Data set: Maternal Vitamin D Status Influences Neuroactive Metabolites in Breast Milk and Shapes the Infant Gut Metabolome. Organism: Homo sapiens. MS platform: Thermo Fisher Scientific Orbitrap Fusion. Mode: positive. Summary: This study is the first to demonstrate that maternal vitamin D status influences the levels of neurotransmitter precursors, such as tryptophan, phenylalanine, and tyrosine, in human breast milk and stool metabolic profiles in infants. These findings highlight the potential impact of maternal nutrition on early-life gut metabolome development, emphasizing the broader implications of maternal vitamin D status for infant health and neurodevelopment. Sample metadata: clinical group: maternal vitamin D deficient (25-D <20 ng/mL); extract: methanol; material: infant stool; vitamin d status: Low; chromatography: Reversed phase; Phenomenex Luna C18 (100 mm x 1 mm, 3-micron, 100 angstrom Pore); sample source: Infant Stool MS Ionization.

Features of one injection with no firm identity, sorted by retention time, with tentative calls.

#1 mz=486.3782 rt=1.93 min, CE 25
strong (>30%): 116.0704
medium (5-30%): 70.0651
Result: Ranked ion formulas (unconfirmed): C27H52NO6+ (89% of fragment height). Assuming C27H52NO6+: fragments: 116.0704 C5H10NO2+, 70.0651 C4H8N+.

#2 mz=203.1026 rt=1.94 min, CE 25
strong (>30%): 100.0757 [C5H10NO+] 126.0550 [C6H8NO2+ (C2H7NO2 lost)] 138.0549 [C7H8NO2+ (CH7NO2 lost)] 144.0654 [C6H10NO3+ (C2H5NO lost)]
medium (5-30%): 84.0445 [C4H6NO+] 85.0285 [C4H5O2+] 96.0445 [C5H6NO+] 98.0601 [C5H8NO+] 109.0285 [C6H5O2+ (C2H10N2O2 lost)] 116.0706 [C5H10NO2+ (C3H5NO2 lost)] 126.0914 [C7H12NO+ (CH3NO3 lost)] 168.0656 [C8H10NO3+ (H2O + NH3 lost)] 186.0760 [C8H12NO4+ (NH3 lost)]
weak (<5%): 60.0446 [C2H6NO+] 97.0285 [C5H5O2+] 203.1027 [C8H15N2O4+ (precursor)]
Result: Tentatively 2-acetamido-2-deoxy-beta-d-glucosylamine, CC(=O)NC1C(N)OC(CO)C(O)C1O (C8H16N2O5, [M+H-H2O]+). Class: Organooxygen compounds. The spectrum may be mixed.
Chance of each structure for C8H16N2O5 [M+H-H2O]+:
  2-acetamido-2-deoxy-beta-d-glucosylamine, CC(=O)NC1C(N)OC(CO)C(O)C1O: 0.67
  something else: 0.33

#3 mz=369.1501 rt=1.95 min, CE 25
strong (>30%): 148.0603 [C5H10NO4+] 204.0866 [C8H14NO5+]
medium (5-30%): 84.0444 [C4H6NO+] 102.0549 [C4H8NO2+] 126.0549 [C6H8NO2+] 130.0498 [C5H8NO3+] 138.0549 [C7H8NO2+] 144.0654 [C6H10NO3+] 168.0655 [C8H10NO3+] 186.0760 [C8H12NO4+] 222.0973 [C8H16NO6+]
Result: Best ion formula, uncertain: C13H25N2O10+.

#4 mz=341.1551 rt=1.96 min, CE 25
strong (>30%): 138.0549 [C7H8NO2+] 186.0760 [C8H12NO4+] 204.0866 [C8H14NO5+]
medium (5-30%): 74.0601 [C3H8NO+] 120.0654 [C4H10NO3+] 126.0549 [C6H8NO2+] 144.0653 [C6H10NO3+] 168.0654 [C8H10NO3+] 202.0777 205.0900 222.0972 [C8H16NO6+]
Result: Best ion formula, uncertain: C12H25N2O9+.

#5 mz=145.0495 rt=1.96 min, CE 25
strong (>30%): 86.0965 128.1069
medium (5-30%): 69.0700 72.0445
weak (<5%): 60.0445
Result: Small ions: 72.0445 C3H6NO+, 69.0700 C5H9+. The spectrum may be mixed.

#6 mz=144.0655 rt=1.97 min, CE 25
strong (>30%): 86.0964 98.0600 [C5H8NO+ (CH2O2 lost)] 128.1069 144.0653 [C6H10NO3+ (precursor)]
medium (5-30%): 55.0179 [C3H3O+ (C3H7NO2 lost)] 55.0543 [C4H7+ (C2H3NO3 lost)] 56.0495 [C3H6N+ (C3H4O3 lost)] 69.0335 [C4H5O+ (C2H5NO2 lost)] 69.0699 [C5H9+ (CHNO3 lost)] 70.0652 [C4H8N+ (C2H2O3 lost)] 71.0492 [C4H7O+ (C2H3NO2 lost)] 72.0444 [C3H6NO+ (C3H4O2 lost)] 81.0336 [C5H5O+ (CH5NO2 lost)] 83.0492 [C5H7O+ (CH3NO2 lost)] 84.0444 [C4H6NO+ (C2H4O2 lost)] 84.9597 96.0442 [C5H6NO+ (CH4O2 lost)] 97.0283 [C5H5O2+ (CH5NO lost)] 98.0237 [C4H4NO2+ (C2H6O lost)] 99.0440 [C5H7O2+ (CH3NO lost)] 100.0757 [C5H10NO+ (CO2 lost)] 109.0284 [C6H5O2+ (H2O + NH3 lost)] 126.0548 [C6H8NO2+ (H2O lost)]
weak (<5%): 53.0386 [C4H5+ (C2H5NO3 lost)] 60.0444 [C2H6NO+ (C4H4O2 lost)] 70.0288 [C3H4NO+ (C3H6O2 lost)] 85.0285 [C4H5O2+ (C2H5NO lost)] 98.0964 102.9704
Result: Best ion formula, uncertain: C6H10NO3+. Possibly formed in the source.

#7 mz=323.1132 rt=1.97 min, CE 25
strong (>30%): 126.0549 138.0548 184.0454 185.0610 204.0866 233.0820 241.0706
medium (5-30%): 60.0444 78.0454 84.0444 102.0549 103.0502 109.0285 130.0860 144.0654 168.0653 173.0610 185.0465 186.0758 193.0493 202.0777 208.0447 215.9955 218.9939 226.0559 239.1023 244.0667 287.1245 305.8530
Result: Small ions: 168.0653 C8H10NO3+, 144.0654 C6H10NO3+, 138.0548 C7H8NO2+, 130.0860 C6H12NO2+, 126.0549 C6H8NO2+, 109.0285 C6H5O2+, 103.0502 C3H7N2O2+, 102.0549 C4H8NO2+, 84.0444 C4H6NO+, 60.0444 C2H6NO+.

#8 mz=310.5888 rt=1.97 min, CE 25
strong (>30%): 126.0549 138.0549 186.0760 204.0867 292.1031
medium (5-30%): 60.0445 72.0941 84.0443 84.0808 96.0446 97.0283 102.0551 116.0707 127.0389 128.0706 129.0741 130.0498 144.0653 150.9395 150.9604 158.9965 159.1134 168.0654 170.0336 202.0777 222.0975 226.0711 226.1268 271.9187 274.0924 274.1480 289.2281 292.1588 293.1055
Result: Small ions: 102.0551 C4H8NO2+, 97.0283 C5H5O2+, 96.0446 C5H6NO+, 84.0808 C5H10N+, 84.0443 C4H6NO+, 60.0445 C2H6NO+. The spectrum may be mixed.

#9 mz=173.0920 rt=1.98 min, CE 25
strong (>30%): 70.0653 [C4H8N+] 116.0706 [C5H10NO2+ (C2H3NO lost)]
medium (5-30%): 127.0866 [C6H11N2O+ (CH2O2 lost)] 173.0920 [C7H13N2O3+ (precursor)]
weak (<5%): 109.1013
Result: [M+H]+ of C7H12N2O3; probably Glycyl-L-proline, NCC(=O)N1CCCC1C(=O)O or a near isomer. Class: Carboxylic acids and derivatives.
Chance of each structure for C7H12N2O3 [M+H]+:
  Glycyl-L-proline, NCC(=O)N1CCCC1C(=O)O: 0.90
  something else: 0.10

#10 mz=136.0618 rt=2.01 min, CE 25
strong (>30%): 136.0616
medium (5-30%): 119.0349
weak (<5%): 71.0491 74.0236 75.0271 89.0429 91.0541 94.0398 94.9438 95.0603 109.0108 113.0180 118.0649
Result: Composition C5H6N5+; not identified further.

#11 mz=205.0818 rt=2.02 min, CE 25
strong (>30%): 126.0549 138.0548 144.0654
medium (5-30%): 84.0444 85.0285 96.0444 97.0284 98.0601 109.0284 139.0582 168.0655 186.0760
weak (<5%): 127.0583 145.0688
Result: Small ions: 144.0654 C6H10NO3+, 138.0548 C7H8NO2+, 126.0549 C6H8NO2+, 109.0284 C6H5O2+, 98.0601 C5H8NO+, 97.0284 C5H5O2+, 96.0444 C5H6NO+, 85.0285 C4H5O2+, 84.0444 C4H6NO+. The spectrum may be mixed.

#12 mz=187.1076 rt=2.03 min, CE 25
strong (>30%): 116.0705 [C5H10NO2+ (C3H5NO lost)] 126.0549 [C6H8NO2+ (C2H7NO lost)] 138.0549 [C7H8NO2+ (CH7NO lost)] 144.0654 [C6H10NO3+ (C2H5N lost)]
medium (5-30%): 70.0652 [C4H8N+] 81.0335 [C5H5O+] 84.0444 [C4H6NO+] 96.0444 [C5H6NO+ (C3H9NO2 lost)] 97.0284 [C5H5O2+ (C3H10N2O lost)] 98.0600 [C5H8NO+ (C3H7NO2 lost)] 109.0283 [C6H5O2+ (C2H10N2O lost)] 127.0389 [C6H7O3+ (C2H8N2 lost)] 139.0582 145.0689 168.0655 187.1077 [C8H15N2O3+ (precursor)]
Result: C8H15N2O3+; most likely C8H14N2O3 as [M+H]+. No structure assigned. The spectrum may be mixed.
Chance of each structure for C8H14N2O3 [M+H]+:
  Alanyl-proline, CC(N)C(=O)N1CCCC1C(=O)O: 0.34
  something else: 0.66

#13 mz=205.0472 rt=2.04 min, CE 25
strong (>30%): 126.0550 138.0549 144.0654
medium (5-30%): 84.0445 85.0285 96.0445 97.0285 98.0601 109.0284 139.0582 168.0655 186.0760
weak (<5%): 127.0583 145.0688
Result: Best ion formula, uncertain: C6H14KO5+. This ion alone may not settle the call. Some main peaks are unassigned, so the spectrum may be mixed. The spectrum may be mixed.

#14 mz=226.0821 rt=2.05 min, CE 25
strong (>30%): 112.0505 [C4H6N3O+]
medium (5-30%): 70.0652 [C4H8N+] 83.0604 [C4H7N2+] 116.0705 [C5H10NO2+] 175.1189 207.1059 209.1288
weak (<5%): 202.0777
Result: Tentatively Ancitabine, N=c1ccn2c(n1)OC1C(O)C(CO)OC12 (C9H11N3O4, [M+H]+). The spectrum may be mixed.
Chance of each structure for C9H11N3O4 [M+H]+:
  Ancitabine, N=c1ccn2c(n1)OC1C(O)C(CO)OC12: 0.55
  3'-deoxy-3',4'-didehydro-cytidine, Nc1ccn(C2OC(CO)=CC2O)c(=O)n1: 0.08
  N=c1ccn2c(n1)OCC1C(O)C(O)OC12: 0.08
  N=c1ccn2c(n1)OC1C(CO)C(O)OC12: 0.07
  something else: 0.22

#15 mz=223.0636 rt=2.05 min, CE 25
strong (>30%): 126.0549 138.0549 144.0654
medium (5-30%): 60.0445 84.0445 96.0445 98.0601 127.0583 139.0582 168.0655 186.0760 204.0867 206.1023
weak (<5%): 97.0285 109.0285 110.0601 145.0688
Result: Small ions: 144.0654 C6H10NO3+, 96.0445 C5H6NO+, 84.0445 C4H6NO+. The spectrum may be mixed.

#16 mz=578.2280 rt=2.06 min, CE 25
strong (>30%): 75.0441 [C3H7O2+] 85.0284 [C4H5O2+] 127.0389 [C6H7O3+] 145.0494 [C6H9O4+] 163.0601 [C6H11O5+] 309.1186 [C12H21O9+] 325.1134 [C12H21O10+]
medium (5-30%): 90.0550 91.0390 [C3H7O3+] 97.0284 [C5H5O2+] 101.0596 [C5H9O2+] 102.9195 111.0440 [C6H7O2+] 129.0546 [C6H9O3+] 130.9249 147.0653 [C6H11O4+] 164.0632 202.0777 204.0870 [C8H14NO5+] 228.1997 250.1504 255.0865 [C12H15O6+] 273.0971 [C12H17O7+] 281.3269 291.1089 326.1161 343.1240 [C12H23O11+] 416.8836 428.2709
Result: Best ion formula, uncertain: C21H40NO17+.
